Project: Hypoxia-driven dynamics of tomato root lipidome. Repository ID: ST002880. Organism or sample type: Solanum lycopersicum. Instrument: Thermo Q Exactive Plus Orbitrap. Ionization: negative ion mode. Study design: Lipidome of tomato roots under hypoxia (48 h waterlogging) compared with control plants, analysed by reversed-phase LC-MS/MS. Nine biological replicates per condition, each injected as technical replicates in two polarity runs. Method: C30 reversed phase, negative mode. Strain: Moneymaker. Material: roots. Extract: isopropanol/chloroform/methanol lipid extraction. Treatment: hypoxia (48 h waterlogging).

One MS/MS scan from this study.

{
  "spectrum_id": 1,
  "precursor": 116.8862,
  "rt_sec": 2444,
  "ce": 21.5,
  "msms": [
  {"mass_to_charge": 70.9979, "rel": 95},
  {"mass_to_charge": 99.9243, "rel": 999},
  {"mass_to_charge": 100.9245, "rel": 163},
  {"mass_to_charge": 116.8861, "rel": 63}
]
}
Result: Reads as inorganic or metal-containing ion. This scan alone may not settle the call. The spectrum may be mixed.
